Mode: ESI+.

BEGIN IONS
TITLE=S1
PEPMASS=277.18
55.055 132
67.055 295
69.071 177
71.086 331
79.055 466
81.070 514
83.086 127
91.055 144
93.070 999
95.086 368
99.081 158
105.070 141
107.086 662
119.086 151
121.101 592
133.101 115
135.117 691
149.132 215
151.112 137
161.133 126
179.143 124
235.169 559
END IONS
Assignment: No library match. Formula: undetermined. By mass alone: 161.133 C12H17+, 151.112 C10H15O+, 149.132 C11H17+, 119.086 C9H11+, 107.086 C8H11+, 105.070 C8H9+, 99.081 C6H11O+, 95.086 C7H11+, 93.070 C7H9+, 91.055 C7H7+, 83.086 C6H11+, 81.070 C6H9+, 79.055 C6H7+, 71.086 C5H11+, 69.071 C5H9+, 67.055 C5H7+. tR 5.8 min.

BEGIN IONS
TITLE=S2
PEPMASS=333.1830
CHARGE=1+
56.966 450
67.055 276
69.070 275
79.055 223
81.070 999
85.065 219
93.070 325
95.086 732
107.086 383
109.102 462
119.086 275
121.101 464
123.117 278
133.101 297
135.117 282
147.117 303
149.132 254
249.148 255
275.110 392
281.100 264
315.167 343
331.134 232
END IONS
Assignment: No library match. Formula: undetermined. By mass alone: 123.117 C9H15+, 119.086 C9H11+, 109.102 C8H13+, 107.086 C8H11+, 95.086 C7H11+, 93.070 C7H9+, 85.065 C5H9O+, 81.070 C6H9+, 69.070 C5H9+, 67.055 C5H7+. tR 5.8 min.

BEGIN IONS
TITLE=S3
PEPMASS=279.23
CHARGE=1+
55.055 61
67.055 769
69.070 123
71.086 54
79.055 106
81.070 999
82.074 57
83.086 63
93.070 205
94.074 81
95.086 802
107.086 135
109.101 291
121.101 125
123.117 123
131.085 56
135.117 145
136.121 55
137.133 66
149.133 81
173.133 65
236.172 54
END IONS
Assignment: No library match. Formula: undetermined. By mass alone: 149.133 C11H17+, 123.117 C9H15+, 83.086 C6H11+, 79.055 C6H7+, 71.086 C5H11+, 69.070 C5H9+, 67.055 C5H7+, 55.055 C4H7+. tR 5.8 min.

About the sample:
Organism or sample type: Euphorbiaceae
MS platform: Q-Exactive Plus
Preparation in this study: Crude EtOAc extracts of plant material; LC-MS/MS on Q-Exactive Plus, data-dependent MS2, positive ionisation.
Material: plant crude extract
Setting: New Caledonia
Extract: ethyl acetate
Method: Q-Exactive Plus, ddMS2, positive mode
Title: New Caledonian Euphorbiaceae part2
MassIVE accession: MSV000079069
